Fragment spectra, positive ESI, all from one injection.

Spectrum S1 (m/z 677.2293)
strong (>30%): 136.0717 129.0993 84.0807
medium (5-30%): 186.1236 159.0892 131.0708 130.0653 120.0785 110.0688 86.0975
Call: Fragments with one fitting formula: 86.0975 C5H12N+, 84.0807 C5H10N+. RT = 3.4 min

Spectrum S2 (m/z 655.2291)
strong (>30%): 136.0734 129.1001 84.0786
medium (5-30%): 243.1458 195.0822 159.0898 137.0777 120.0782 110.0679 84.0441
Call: Unassigned. RT = 3.4 min

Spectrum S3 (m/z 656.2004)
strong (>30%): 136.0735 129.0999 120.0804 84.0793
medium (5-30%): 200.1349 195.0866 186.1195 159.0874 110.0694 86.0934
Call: Fragments with one fitting formula: 84.0793 C5H10N+. RT = 3.4 min

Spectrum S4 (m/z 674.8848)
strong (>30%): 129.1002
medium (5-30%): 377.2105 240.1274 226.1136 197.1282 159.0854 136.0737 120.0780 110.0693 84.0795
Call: Fragments with one fitting formula: 84.0795 C5H10N+. RT = 3.4 min

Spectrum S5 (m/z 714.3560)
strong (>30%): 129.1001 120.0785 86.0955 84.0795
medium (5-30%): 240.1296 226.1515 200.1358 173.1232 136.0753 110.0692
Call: Fragments with one fitting formula: 86.0955 C5H12N+, 84.0795 C5H10N+. RT = 3.7 min

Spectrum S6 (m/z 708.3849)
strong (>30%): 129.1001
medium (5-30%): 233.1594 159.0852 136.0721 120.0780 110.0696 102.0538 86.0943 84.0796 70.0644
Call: Fragments with one fitting formula: 102.0538 C4H8NO2+, 84.0796 C5H10N+, 70.0644 C4H8N+. RT = 3.8 min

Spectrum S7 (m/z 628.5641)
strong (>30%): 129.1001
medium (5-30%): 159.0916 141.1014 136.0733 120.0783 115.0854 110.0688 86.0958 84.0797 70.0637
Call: Fragments with one fitting formula: 115.0854 C5H11N2O+, 86.0958 C5H12N+, 84.0797 C5H10N+, 70.0637 C4H8N+. RT = 3.9 min

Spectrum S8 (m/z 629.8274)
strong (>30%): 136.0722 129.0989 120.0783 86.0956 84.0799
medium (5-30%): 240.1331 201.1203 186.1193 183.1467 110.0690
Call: Fragments with one fitting formula: 86.0956 C5H12N+, 84.0799 C5H10N+. RT = 3.9 min

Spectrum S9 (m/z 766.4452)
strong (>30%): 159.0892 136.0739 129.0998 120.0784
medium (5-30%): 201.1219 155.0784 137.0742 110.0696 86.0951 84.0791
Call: Fragments with one fitting formula: 86.0951 C5H12N+, 84.0791 C5H10N+. RT = 3.9 min

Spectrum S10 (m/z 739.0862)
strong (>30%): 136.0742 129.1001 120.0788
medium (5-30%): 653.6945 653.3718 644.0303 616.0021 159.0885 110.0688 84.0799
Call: Fragments with one fitting formula: 84.0799 C5H10N+. RT = 3.9 min

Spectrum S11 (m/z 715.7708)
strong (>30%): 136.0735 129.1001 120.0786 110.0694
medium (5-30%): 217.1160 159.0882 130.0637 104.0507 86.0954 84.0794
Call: Fragments with one fitting formula: 86.0954 C5H12N+, 84.0794 C5H10N+. RT = 3.9 min

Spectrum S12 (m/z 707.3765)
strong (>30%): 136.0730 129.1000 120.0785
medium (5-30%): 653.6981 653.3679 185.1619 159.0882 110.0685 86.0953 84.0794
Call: Fragments with one fitting formula: 86.0953 C5H12N+, 84.0794 C5H10N+. RT = 3.9 min

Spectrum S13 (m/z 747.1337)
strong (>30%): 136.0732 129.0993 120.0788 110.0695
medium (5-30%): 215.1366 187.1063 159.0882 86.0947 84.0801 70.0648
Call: Fragments with one fitting formula: 86.0947 C5H12N+, 84.0801 C5H10N+, 70.0648 C4H8N+. RT = 3.9 min

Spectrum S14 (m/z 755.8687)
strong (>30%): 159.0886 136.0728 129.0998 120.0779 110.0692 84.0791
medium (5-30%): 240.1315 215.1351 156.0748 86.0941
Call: Fragments with one fitting formula: 84.0791 C5H10N+. RT = 3.9 min

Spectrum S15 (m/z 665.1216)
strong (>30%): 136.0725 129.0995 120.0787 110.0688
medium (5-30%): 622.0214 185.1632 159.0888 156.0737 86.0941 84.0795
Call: Fragments with one fitting formula: 84.0795 C5H10N+. RT = 3.9 min

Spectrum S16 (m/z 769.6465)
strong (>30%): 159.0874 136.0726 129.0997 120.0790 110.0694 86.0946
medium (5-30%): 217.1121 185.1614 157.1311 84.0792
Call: Fragments with one fitting formula: 86.0946 C5H12N+, 84.0792 C5H10N+. RT = 3.9 min

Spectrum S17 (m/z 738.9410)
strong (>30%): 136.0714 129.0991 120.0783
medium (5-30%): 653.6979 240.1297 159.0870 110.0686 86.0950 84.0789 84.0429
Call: Fragments with one fitting formula: 86.0950 C5H12N+, 84.0789 C5H10N+. RT = 3.9 min

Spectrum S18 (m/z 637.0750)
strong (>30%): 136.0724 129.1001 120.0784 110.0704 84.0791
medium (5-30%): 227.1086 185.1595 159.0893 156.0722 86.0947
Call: Fragments with one fitting formula: 86.0947 C5H12N+, 84.0791 C5H10N+. RT = 3.9 min

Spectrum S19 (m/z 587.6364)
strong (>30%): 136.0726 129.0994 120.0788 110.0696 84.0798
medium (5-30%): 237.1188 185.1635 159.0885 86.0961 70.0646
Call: Fragments with one fitting formula: 86.0961 C5H12N+, 84.0798 C5H10N+, 70.0646 C4H8N+. RT = 3.9 min

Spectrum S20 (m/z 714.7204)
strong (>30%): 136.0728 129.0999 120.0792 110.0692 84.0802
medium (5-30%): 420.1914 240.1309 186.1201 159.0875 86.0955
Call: Fragments with one fitting formula: 86.0955 C5H12N+, 84.0802 C5H10N+. RT = 4.0 min

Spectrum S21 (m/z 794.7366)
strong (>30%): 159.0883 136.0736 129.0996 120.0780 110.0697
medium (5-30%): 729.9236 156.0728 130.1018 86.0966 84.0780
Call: Fragments with one fitting formula: 86.0966 C5H12N+. RT = 4.0 min

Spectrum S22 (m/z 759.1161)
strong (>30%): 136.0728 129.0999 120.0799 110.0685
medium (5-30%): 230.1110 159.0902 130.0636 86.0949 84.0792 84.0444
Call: Fragments with one fitting formula: 86.0949 C5H12N+, 84.0792 C5H10N+. RT = 4.0 min

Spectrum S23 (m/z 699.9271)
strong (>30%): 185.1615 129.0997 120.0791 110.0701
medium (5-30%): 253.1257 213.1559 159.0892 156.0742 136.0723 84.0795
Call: Fragments with one fitting formula: 84.0795 C5H10N+. RT = 4.0 min

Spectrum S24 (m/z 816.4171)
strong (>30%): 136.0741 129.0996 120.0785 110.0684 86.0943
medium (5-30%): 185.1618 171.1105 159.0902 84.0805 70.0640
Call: Fragments with one fitting formula: 84.0805 C5H10N+, 70.0640 C4H8N+. RT = 4.1 min

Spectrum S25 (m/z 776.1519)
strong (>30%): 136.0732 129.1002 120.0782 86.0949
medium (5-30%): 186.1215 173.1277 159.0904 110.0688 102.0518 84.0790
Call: Fragments with one fitting formula: 86.0949 C5H12N+, 84.0790 C5H10N+. RT = 4.1 min

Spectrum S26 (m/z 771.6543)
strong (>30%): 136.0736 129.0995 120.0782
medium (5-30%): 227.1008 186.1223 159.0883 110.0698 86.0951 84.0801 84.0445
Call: Fragments with one fitting formula: 86.0951 C5H12N+, 84.0801 C5H10N+. RT = 4.1 min

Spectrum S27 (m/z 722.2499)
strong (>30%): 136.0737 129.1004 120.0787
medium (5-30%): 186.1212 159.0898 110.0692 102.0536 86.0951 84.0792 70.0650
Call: Fragments with one fitting formula: 102.0536 C4H8NO2+, 86.0951 C5H12N+, 84.0792 C5H10N+, 70.0650 C4H8N+. RT = 4.1 min

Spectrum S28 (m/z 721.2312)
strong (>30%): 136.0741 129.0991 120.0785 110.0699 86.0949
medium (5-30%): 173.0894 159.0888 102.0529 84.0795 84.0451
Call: Fragments with one fitting formula: 102.0529 C4H8NO2+, 86.0949 C5H12N+, 84.0795 C5H10N+, 84.0451 C4H6NO+. RT = 4.1 min

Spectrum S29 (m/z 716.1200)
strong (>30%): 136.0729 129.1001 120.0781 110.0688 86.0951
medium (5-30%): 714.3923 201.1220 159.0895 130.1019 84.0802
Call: Fragments with one fitting formula: 86.0951 C5H12N+, 84.0802 C5H10N+. RT = 4.1 min

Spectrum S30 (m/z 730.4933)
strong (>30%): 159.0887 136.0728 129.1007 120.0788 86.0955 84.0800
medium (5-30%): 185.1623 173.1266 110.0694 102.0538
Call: Fragments with one fitting formula: 102.0538 C4H8NO2+, 86.0955 C5H12N+, 84.0800 C5H10N+. RT = 4.1 min

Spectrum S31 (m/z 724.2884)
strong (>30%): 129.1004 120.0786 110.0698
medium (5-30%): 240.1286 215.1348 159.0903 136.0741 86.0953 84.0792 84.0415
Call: Fragments with one fitting formula: 86.0953 C5H12N+, 84.0792 C5H10N+. RT = 4.1 min

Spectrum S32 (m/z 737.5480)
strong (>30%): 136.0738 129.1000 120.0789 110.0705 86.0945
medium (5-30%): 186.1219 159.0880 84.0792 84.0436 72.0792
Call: Fragments with one fitting formula: 86.0945 C5H12N+, 84.0792 C5H10N+, 72.0792 C4H10N+. RT = 4.2 min

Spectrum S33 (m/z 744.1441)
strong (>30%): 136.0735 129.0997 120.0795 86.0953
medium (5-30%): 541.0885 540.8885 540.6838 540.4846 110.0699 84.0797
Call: Fragments with one fitting formula: 86.0953 C5H12N+, 84.0797 C5H10N+. RT = 4.2 min

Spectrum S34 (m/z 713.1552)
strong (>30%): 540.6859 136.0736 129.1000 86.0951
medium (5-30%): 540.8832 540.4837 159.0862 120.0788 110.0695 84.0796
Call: Fragments with one fitting formula: 86.0951 C5H12N+, 84.0796 C5H10N+. RT = 4.2 min

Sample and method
Species: Homo sapiens
MS platform: impact
Sample: clinical group: inflammatory bowel disease; material: intestinal biopsy
Repository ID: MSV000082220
